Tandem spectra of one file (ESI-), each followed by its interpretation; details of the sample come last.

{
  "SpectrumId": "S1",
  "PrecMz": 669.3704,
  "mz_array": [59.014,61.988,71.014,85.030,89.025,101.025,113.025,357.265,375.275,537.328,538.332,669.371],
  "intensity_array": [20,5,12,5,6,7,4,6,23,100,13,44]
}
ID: Neutral losses: C5H8O4 to 537.328. Small ions: 101.025 C4H5O3-, 89.025 C3H5O3-, 71.014 C3H3O2-, 59.014 C2H3O2-. Collision energy 27.5.

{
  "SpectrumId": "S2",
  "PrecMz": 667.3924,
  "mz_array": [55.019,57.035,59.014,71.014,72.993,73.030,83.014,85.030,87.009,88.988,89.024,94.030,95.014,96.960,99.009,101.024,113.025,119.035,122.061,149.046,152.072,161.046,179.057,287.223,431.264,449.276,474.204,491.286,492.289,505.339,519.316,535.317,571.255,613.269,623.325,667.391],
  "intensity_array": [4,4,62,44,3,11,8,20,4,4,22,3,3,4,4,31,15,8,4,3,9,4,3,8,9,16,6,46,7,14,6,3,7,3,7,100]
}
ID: Best ion formula, uncertain: C32H59O14-. Collision energy 27.5.
Peak formulas, by exact mass: 55.019: C3H3O- | 57.035: C3H5O- | 59.014: C2H3O2- | 71.014: C3H3O2- | 72.993: C2HO3- | 73.030: C3H5O2- | 83.014: C4H3O2- | 85.030: C4H5O2- | 87.009: C3H3O3- | 88.988: C2HO4- | 89.024: C3H5O3- | 95.014: C5H3O2- | 99.009: C4H3O3- | 101.024: C4H5O3- | 113.025: C5H5O3- | 119.035: C4H7O4- | 149.046: C5H9O5- | 161.046: C6H9O5- | 179.057: C6H11O6- | 287.223: C16H31O4- | 431.264: C22H39O8- | 449.276: C22H41O9- | 491.286: C24H43O10- | 505.339: C26H49O9- | 667.391: C32H59O14- precursor

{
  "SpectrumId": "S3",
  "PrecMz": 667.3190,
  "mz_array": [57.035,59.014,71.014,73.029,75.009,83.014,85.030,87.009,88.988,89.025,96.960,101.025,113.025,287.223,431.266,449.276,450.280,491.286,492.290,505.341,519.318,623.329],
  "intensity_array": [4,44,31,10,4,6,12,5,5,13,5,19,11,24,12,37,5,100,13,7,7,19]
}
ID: Likely formula C30H52O16 ([M-H]-, ion C30H51O16-). Confidence 0.82. Collision energy 27.5.
Peak formulas, by exact mass: 57.035: C3H5O- | 59.014: C2H3O2- | 71.014: C3H3O2- | 73.029: C3H5O2- | 75.009: C2H3O3- | 83.014: C4H3O2- | 85.030: C4H5O2- | 87.009: C3H3O3- | 88.988: C2HO4- | 89.025: C3H5O3- | 101.025: C4H5O3- | 113.025: C5H5O3- | 287.223: C16H31O4- | 431.266: C22H39O8- | 449.276: C22H41O9- | 491.286: C24H43O10- | 519.318: C26H47O10- | 623.329: C29H51O14- (loss of CO2)

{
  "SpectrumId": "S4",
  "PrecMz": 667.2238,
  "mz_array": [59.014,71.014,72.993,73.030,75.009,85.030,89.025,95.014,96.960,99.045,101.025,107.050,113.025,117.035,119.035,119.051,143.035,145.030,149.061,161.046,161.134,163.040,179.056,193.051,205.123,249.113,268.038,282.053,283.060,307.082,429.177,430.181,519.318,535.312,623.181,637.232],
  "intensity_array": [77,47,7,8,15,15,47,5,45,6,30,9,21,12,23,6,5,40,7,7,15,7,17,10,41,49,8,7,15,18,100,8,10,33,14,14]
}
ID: Ranked ion formulas (unconfirmed): C31H39O16-, score 0.61. If C31H39O16-: fragment formulas: 429.177 C20H29O10-, 307.082 C15H15O7-, 249.113 C14H17O4-, 205.123 C13H17O2-, 193.051 C10H9O4-, 179.056 C6H11O6-, 163.040 C9H7O3-, 161.134 C12H17-, 161.046 C6H9O5-, 149.061 C9H9O2-, 145.030 C9H5O2-, 143.035 C6H7O4-, 119.051 C8H7O-, 119.035 C4H7O4-, 117.035 C8H5O-, 113.025 C5H5O3-, 107.050 C7H7O-, 101.025 C4H5O3-, 99.045 C5H7O2-, 95.014 C5H3O2-, 89.025 C3H5O3-, 85.030 C4H5O2-, 75.009 C2H3O3-, 73.030 C3H5O2-, 72.993 C2HO3-, 71.014 C3H3O2-, 59.014 C2H3O2-. Collision energy 27.5.

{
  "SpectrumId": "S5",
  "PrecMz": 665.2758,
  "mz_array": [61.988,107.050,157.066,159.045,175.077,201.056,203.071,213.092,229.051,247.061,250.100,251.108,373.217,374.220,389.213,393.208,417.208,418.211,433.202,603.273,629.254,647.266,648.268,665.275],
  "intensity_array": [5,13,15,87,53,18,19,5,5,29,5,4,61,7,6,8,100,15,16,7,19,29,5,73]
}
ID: Ranked ion formulas (unconfirmed): C32H45N2O11S-, score 0.21. Neutral losses: H2O to 647.266. Small ions: 107.050 C7H7O-. Collision energy 27.5.

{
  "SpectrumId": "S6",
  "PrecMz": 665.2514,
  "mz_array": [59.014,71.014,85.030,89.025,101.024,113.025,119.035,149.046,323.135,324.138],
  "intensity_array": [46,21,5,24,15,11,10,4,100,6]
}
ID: Ranked ion formulas (unconfirmed): C25H45O20-, score 0.82; C38H37N2O9-, score 0.13. If C25H45O20-: fragments: 323.135 C13H23O9-, 149.046 C5H9O5-, 119.035 C4H7O4-, 113.025 C5H5O3-, 101.024 C4H5O3-, 89.025 C3H5O3-, 85.030 C4H5O2-, 71.014 C3H3O2-, 59.014 C2H3O2-. Collision energy 27.5.

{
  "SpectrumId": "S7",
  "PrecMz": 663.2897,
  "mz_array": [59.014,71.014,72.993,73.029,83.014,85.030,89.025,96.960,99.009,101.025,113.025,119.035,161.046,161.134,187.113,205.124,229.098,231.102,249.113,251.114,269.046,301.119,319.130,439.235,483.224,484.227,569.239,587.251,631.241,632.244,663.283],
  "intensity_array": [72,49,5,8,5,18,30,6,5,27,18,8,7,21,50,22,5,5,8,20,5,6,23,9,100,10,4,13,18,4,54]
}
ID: Small ions: 161.134 C12H17-, 161.046 C6H9O5-, 119.035 C4H7O4-, 113.025 C5H5O3-, 101.025 C4H5O3-, 89.025 C3H5O3-, 85.030 C4H5O2-, 73.029 C3H5O2-, 72.993 C2HO3-, 71.014 C3H3O2-, 59.014 C2H3O2-. Often a marker: 113.025 (hexuronic acid or hexose fragment), 89.025 (lactate); isomers are possible. Collision energy 27.5.

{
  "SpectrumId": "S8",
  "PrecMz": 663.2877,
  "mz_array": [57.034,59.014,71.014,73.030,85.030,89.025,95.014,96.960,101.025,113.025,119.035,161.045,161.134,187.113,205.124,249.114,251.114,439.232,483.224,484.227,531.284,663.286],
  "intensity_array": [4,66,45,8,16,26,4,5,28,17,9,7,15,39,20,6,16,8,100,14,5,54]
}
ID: Best ion formula, uncertain: C30H47O16-. Confidence 0.89. Collision energy 27.5.
Peak formulas, by exact mass: 57.034: C3H5O- | 59.014: C2H3O2- | 71.014: C3H3O2- | 73.030: C3H5O2- | 85.030: C4H5O2- | 89.025: C3H5O3- | 95.014: C5H3O2- | 101.025: C4H5O3- | 113.025: C5H5O3- | 119.035: C4H7O4- | 161.045: C6H9O5- | 161.134: C12H17- | 187.113: C13H15O- | 205.124: C13H17O2- | 249.114: C14H17O4- | 251.114: C10H19O7- | 483.224: C24H35O10- | 663.286: C30H47O16- precursor

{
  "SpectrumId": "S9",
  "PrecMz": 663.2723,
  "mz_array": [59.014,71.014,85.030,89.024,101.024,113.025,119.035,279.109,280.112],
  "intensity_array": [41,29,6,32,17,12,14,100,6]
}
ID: Ranked ion formulas (unconfirmed): C39H39N2O8-, score 0.09. Small ions: 119.035 C4H7O4-, 113.025 C5H5O3-, 101.024 C4H5O3-, 89.024 C3H5O3-, 85.030 C4H5O2-, 71.014 C3H3O2-, 59.014 C2H3O2-. Often a marker: 89.024 (lactate); isomers are possible. Collision energy 27.5.

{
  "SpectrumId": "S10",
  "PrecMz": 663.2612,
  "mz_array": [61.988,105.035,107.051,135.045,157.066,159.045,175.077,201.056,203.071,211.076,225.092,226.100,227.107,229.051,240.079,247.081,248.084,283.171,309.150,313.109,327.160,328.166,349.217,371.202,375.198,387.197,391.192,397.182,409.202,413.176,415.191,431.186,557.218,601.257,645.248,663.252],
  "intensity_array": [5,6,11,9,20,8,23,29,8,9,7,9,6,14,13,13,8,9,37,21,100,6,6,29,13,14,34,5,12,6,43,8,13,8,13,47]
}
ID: Ranked ion formulas (unconfirmed): C40H39O9-, score 0.83. Top candidate: [M-H]- of C40H40O9. If C40H39O9-: assigned ions: 557.218 C33H33O8-, 415.191 C27H27O4-, 413.176 C27H25O4-, 409.202 C25H29O5-, 397.182 C27H25O3-, 391.192 C25H27O4-, 387.197 C26H27O3-, 375.198 C25H27O3-, 371.202 C26H27O2-, 349.217 C24H29O2-, 327.160 C20H23O4-, 313.109 C18H17O5-, 309.150 C20H21O3-, 283.171 C19H23O2-, 229.051 C13H9O4-, 227.107 C15H15O2-, 225.092 C15H13O2-, 211.076 C14H11O2-, 203.071 C12H11O3-, 201.056 C12H9O3-, 175.077 C11H11O2-, 159.045 C10H7O2-, 157.066 C11H9O-, 135.045 C8H7O2-, 107.051 C7H7O-, 105.035 C7H5O-. Collision energy 27.5.

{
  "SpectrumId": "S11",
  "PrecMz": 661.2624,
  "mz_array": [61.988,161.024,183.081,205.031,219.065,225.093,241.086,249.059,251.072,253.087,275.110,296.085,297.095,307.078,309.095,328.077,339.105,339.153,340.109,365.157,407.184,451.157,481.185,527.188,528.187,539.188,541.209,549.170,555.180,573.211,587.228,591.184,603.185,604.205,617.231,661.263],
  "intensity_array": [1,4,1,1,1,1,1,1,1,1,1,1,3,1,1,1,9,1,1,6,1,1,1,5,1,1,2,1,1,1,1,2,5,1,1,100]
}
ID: Ranked ion formulas (unconfirmed): C32H41N2O13-, score 0.18. Collision energy 27.5.

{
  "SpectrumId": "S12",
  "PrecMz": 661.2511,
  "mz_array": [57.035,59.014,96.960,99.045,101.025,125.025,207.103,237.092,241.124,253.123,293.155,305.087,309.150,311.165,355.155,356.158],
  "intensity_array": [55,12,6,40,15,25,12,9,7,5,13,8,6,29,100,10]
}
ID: Ranked ion formulas (unconfirmed): C33H41O14-, score 0.90. Top candidate: [M-H]- of C33H42O14. If C33H41O14-: fragment formulas: 355.155 C21H23O5-, 311.165 C20H23O3-, 309.150 C20H21O3-, 305.087 C12H17O9-, 293.155 C20H21O2-, 253.123 C17H17O2-, 241.124 C16H17O2-, 237.092 C16H13O2-, 207.103 C12H15O3-, 125.025 C6H5O3-, 101.025 C4H5O3-, 99.045 C5H7O2-, 59.014 C2H3O2-, 57.035 C3H5O-. Collision energy 27.5.

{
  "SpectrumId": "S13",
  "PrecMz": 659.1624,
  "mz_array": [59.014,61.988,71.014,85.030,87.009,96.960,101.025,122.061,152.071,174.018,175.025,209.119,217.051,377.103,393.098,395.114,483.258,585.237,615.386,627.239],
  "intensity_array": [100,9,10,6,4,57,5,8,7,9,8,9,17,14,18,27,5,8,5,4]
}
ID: Best ion formula, uncertain: C31H31O16-. Confidence 0.62. Collision energy 27.5.
Peak formulas, by exact mass: 59.014: C2H3O2- | 71.014: C3H3O2- | 85.030: C4H5O2- | 87.009: C3H3O3- | 101.025: C4H5O3- | 175.025: C6H7O6- | 209.119: C12H17O3- | 217.051: C12H9O4- | 377.103: C22H17O6- | 393.098: C22H17O7- | 395.114: C22H19O7-

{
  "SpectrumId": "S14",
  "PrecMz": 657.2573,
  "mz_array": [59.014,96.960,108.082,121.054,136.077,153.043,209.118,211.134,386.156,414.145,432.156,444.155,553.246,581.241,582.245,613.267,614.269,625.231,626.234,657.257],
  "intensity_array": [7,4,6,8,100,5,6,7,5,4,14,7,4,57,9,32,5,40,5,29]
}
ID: Ranked ion formulas (unconfirmed): C35H37N4O9-, score 0.15. Neutral losses: CH4O to 625.231, CO2 to 613.267. Small ions: 136.077 C8H10NO-, 108.082 C7H10N-, 59.014 C2H3O2-. Collision energy 27.5.

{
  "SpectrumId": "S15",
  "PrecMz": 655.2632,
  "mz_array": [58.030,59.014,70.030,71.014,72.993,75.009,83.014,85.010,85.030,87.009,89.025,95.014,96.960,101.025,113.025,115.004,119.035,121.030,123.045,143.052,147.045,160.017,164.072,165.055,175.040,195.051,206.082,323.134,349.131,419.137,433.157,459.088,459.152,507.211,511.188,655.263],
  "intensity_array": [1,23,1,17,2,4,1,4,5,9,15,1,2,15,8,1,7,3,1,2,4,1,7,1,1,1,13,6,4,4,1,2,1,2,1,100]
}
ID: Ranked ion formulas (unconfirmed): C32H39N4O11-, score 0.09. Small ions: 123.045 C7H7O2-, 119.035 C4H7O4-, 115.004 C4H3O4-, 113.025 C5H5O3-, 101.025 C4H5O3-, 95.014 C5H3O2-, 89.025 C3H5O3-, 87.009 C3H3O3-, 85.030 C4H5O2-, 83.014 C4H3O2-, 75.009 C2H3O3-, 72.993 C2HO3-, 71.014 C3H3O2-, 70.030 C3H4NO-, 59.014 C2H3O2-, 58.030 C2H4NO-. Often a marker: 113.025 (hexuronic acid or hexose fragment), 89.025 (lactate); isomers are possible. Collision energy 27.5.

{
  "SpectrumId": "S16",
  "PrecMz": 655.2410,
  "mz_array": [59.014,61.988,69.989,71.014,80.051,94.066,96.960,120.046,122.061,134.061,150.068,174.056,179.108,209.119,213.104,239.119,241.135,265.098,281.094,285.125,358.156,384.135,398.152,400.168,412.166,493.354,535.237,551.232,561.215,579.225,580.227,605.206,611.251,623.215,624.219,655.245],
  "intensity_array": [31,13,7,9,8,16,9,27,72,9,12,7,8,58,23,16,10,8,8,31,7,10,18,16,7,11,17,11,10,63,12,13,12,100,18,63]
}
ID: Ranked ion formulas (unconfirmed): C35H35N4O9-, score 0.15. Neutral losses: CH4O to 623.215, CO2 to 611.251. Small ions: 122.061 C7H8NO-, 94.066 C6H8N-, 80.051 C5H6N-, 71.014 C3H3O2-, 59.014 C2H3O2-. Collision energy 27.5.

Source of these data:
Source given for the study: Amorpha fruticosa
Acquired on: Q Exactive
Data set: Reference metabolome of Amorpha fruticosa, several tissues, redundant spectra removed
